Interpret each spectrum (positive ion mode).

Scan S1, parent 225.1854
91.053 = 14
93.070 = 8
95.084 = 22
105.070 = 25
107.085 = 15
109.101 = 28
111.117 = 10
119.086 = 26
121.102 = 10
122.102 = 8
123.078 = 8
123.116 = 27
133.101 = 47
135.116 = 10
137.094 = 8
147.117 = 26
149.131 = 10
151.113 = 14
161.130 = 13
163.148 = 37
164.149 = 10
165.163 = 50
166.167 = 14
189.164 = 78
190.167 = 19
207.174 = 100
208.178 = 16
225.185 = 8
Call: Likely formula C14H24O2 ([M+H]+, ion C14H25O2+). (p = 0.80). RT 5.4 min.
Assigned peaks: 91.053 C7H7+; 93.070 C7H9+; 105.070 C8H9+; 107.085 C8H11+; 109.101 C8H13+; 111.117 C8H15+; 119.086 C9H11+; 121.102 C9H13+; 123.116 C9H15+; 135.116 C10H15+ (loss of C4H10O2); 147.117 C11H15+ (loss of C3H10O2); 149.131 C11H17+ (loss of C3H8O2); 163.148 C12H19+ (loss of C2H6O2); 165.163 C12H21+ (loss of C2H4O2); 189.164 C14H21+ (loss of 2 H2O); 207.174 C14H23O+ (loss of H2O); 225.185 C14H25O2+ precursor

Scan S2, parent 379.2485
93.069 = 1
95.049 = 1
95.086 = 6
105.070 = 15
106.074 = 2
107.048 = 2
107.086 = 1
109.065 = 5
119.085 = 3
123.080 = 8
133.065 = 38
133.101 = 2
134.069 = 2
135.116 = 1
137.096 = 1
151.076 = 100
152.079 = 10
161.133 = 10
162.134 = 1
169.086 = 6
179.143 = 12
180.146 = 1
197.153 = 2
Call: Likely formula C22H34O5 ([M+H]+, ion C22H35O5+). (p = 0.84). RT 4.9 min.
Assigned peaks: 95.086 C7H11+; 105.070 C8H9+; 109.065 C7H9O+; 123.080 C8H11O+; 133.065 C9H9O+; 151.076 C9H11O2+; 161.133 C12H17+; 169.086 C9H13O3+; 179.143 C12H19O+

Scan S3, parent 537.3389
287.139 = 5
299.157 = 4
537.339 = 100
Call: [M+Na]+ of C28H50O8; best candidate, uncertain: CC(C)(C)CC(C)(C)c1ccc(OCCOCCOCCOCCOCCOCCOCCO)cc1. This scan alone may not settle the call. (p = 0.63). RT 5.5 min.
Ranked candidates for C28H50O8 [M+Na]+: 63% CC(C)(C)CC(C)(C)c1ccc(OCCOCCOCCOCCOCCOCCOCCO)cc1; 37% none of these

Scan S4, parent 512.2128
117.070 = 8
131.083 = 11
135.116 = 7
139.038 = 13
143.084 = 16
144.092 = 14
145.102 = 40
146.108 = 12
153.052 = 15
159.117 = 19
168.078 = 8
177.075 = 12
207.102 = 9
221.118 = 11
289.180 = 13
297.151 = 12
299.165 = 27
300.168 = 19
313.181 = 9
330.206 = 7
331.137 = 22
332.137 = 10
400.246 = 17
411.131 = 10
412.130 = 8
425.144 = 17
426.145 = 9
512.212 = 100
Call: Low-mass fragments fit 159.117 C12H15+, 145.102 C11H13+, 117.070 C9H9+. RT 3.8 min.

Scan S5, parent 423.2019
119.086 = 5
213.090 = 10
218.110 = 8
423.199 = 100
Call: [M+Na]+ of C20H32O8; best candidate, uncertain: (AA-BD)2 cylic, O=C1CCCCC(=O)OCCCCOC(=O)CCCCC(=O)OCCCCO1. Another ion of the same compound would help confirm this. (p = 0.52). RT 3.7 min.
Assigned peaks: 119.086 C9H11+; 218.110 C17H14+•; 423.199 C20H32NaO8+ precursor

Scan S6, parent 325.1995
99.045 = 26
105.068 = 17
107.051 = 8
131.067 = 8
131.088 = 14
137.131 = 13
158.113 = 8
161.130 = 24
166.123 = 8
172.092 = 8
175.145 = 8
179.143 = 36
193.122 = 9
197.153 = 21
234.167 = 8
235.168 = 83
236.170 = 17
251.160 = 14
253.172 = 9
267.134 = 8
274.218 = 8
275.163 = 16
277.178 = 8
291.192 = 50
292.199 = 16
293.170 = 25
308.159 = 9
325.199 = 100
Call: Tentative composition C18H29O5+. The call may need more than this one scan. RT 4.0 min.

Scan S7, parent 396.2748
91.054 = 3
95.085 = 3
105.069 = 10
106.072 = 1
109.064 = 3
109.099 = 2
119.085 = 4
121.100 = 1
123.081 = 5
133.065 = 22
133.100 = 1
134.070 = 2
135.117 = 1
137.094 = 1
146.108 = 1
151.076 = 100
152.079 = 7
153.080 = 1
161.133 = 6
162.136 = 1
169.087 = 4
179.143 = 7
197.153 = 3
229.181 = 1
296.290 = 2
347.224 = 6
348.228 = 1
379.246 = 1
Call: Likely formula C22H34O5 ([M+NH4]+, ion C22H38NO5+). (p = 0.88). RT 4.9 min.
Assigned peaks: 105.069 C8H9+; 119.085 C9H11+; 123.081 C8H11O+; 133.065 C9H9O+; 151.076 C9H11O2+; 161.133 C12H17+; 169.087 C9H13O3+; 179.143 C12H19O+

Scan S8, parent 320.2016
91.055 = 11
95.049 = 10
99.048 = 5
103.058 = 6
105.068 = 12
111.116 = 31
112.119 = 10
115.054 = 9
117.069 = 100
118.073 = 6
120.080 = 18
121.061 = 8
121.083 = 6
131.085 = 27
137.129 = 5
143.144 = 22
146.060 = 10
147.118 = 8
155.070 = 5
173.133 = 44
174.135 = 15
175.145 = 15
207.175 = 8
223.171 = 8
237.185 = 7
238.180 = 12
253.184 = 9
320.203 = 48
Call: Likely formula C22H25NO ([M+H]+, ion C22H26NO+). (p = 0.80). RT 4.1 min.
Assigned peaks: 91.055 C7H7+; 95.049 C6H7O+; 111.116 C8H15+; 115.054 C9H7+; 117.069 C9H9+; 120.080 C8H10N+; 131.085 C10H11+; 146.060 C9H8NO+; 173.133 C13H17+; 320.203 C22H26NO+ precursor

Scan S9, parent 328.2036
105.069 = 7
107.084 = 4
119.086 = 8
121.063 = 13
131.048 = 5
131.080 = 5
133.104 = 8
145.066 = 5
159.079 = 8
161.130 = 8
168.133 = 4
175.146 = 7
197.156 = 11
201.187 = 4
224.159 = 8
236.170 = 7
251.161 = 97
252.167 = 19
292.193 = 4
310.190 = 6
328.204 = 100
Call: Low-mass fragments fit 119.086 C9H11+. Ranked ion formulas (unconfirmed): C19H26N3O2+ (score 0.18, explains 47%). RT 4.0 min.

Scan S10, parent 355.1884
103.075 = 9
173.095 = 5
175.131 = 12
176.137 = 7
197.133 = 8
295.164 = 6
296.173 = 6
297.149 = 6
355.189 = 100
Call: Tentative composition C20H28NaO4+. RT 4.2 min.

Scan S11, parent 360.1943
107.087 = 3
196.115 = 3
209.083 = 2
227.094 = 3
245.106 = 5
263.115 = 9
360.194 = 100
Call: Composition C22H27NNaO2+; not identified further. Another ion of the same compound would help confirm this. RT 4.1 min.

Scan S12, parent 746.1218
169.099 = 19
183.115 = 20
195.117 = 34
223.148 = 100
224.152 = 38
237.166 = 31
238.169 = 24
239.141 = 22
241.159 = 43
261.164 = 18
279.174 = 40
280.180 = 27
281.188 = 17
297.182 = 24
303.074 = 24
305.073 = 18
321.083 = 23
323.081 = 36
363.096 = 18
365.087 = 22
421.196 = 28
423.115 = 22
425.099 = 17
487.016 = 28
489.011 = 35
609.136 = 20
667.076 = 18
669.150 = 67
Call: Unknown. RT 5.4 min.

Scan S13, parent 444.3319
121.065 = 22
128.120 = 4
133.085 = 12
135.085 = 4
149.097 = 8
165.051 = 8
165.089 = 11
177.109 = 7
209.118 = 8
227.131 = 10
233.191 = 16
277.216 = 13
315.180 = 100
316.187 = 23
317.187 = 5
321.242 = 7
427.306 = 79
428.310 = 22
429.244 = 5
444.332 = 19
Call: Likely CC(C)(C)CC(C)(C)c1ccc(OCCOCCOCCOCCOCCO)cc1 (C24H42O6, [M+NH4]+). (p = 0.74). RT 5.6 min.
Assigned peaks: 121.065 C8H9O+; 209.118 C12H17O3+; 227.131 C15H17NO+•; 233.191 C16H25O+ from *CCOc1ccc(C(C)(C)CC(C)(C)C)cc1; 315.180 C16H27O6+ from *c1ccc(OCCOCCOCCOCCOCCO)cc1; 427.306 C24H43O6+ (loss of NH3); 444.332 C24H46NO6+ precursor
Ranked candidates for C24H42O6 [M+NH4]+: 74% CC(C)(C)CC(C)(C)c1ccc(OCCOCCOCCOCCOCCO)cc1; 5% CCCCCC(C)(C)c1ccc(OCCOCCOCCOCCOCCO)cc1; 21% none of these

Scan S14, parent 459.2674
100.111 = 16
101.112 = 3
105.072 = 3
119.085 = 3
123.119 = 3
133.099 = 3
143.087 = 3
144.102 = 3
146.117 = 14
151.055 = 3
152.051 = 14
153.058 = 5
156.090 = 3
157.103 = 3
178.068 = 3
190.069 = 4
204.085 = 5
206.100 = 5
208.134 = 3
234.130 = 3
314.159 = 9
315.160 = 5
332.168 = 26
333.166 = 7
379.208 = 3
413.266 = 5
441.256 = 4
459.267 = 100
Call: Tentative composition C26H39N2O3S+. (p = 0.77). RT 4.0 min.
Assigned peaks: 100.111 C6H14N+; 105.072 C5H13S+; 119.085 C9H11+; 144.102 C7H14NO2+; 146.117 C7H16NO2+; 151.055 C12H7+; 153.058 C5H13O3S+; 178.068 C10H12NS+; 190.069 C11H12NS+; 204.085 C12H14NS+; 206.100 C12H16NS+; 208.134 C12H18NO2+; 234.130 C14H20NS+; 314.159 C19H24NOS+; 332.168 C19H26NO2S+; 333.166 C23H25S+; 379.208 C25H31OS+ (loss of CH8N2O2); 441.256 C26H37N2O2S+ (loss of H2O); 459.267 C26H39N2O3S+ precursor

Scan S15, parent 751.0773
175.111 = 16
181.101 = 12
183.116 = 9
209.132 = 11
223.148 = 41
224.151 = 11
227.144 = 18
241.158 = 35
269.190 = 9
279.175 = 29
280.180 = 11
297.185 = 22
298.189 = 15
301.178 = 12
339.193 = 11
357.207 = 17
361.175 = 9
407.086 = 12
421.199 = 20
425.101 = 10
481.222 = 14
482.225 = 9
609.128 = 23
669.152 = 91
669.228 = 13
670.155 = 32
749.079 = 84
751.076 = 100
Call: Unknown. RT 5.4 min.

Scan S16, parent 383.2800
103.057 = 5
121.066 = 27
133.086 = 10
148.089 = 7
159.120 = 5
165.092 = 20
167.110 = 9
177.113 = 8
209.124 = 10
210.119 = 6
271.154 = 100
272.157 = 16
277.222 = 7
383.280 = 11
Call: Likely Triton X-45(n=4), CC(C)(C)CC(C)(C)c1ccc(OCCOCCOCCOCCO)cc1 (C22H38O5, [M+H]+). Class: Benzene and substituted derivatives. This scan alone may not settle the call. (p = 0.70). RT 5.6 min.
Assigned peaks: 165.092 C10H13O2+; 271.154 C14H23O5+ from *c1ccc(OCCOCCOCCOCCO)cc1; 383.280 C22H39O5+ precursor
Ranked candidates for C22H38O5 [M+H]+: 70% Triton X-45(n=4), CC(C)(C)CC(C)(C)c1ccc(OCCOCCOCCOCCO)cc1; 30% none of these

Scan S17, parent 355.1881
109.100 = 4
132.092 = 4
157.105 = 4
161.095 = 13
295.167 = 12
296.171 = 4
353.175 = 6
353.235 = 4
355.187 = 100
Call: Composition C20H28NaO4+; not identified further. This scan alone may not settle the call. RT 3.7 min.

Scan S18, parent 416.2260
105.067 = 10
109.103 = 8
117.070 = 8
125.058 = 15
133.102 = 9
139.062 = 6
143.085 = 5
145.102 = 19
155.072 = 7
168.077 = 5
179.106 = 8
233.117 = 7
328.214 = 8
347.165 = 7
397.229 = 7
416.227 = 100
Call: Tentative composition C24H34NO3S+. This scan alone may not settle the call. (p = 0.76). RT 3.6 min.
Assigned peaks: 117.070 C9H9+; 133.102 C10H13+; 139.062 C7H9NO2+•; 143.085 C11H11+; 145.102 C11H13+; 168.077 C9H12O3+•; 179.106 C11H15O2+; 233.117 C14H17O3+; 347.165 C20H27O3S+ (loss of C4H7N); 416.227 C24H34NO3S+ precursor

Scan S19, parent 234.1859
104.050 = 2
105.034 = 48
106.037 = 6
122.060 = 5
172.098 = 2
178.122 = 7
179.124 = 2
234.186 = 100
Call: [M+H]+ of C15H23NO; best candidate, uncertain: N,N-dibutylbenzamide, CCCCN(CCCC)C(=O)c1ccccc1. (p = 0.51). RT 4.5 min.
Assigned peaks: 104.050 C7H6N+; 105.034 C7H5O+; 122.060 C7H8NO+; 178.122 C11H16NO+ (loss of C4H8); 234.186 C15H24NO+ precursor
Ranked candidates for C15H23NO [M+H]+: 51% N,N-dibutylbenzamide, CCCCN(CCCC)C(=O)c1ccccc1; 49% none of these

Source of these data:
Species: Cyanobacteria
Mass spectrometer: maXis
Title: Cyanobacteria Plate 32 33 34
Repository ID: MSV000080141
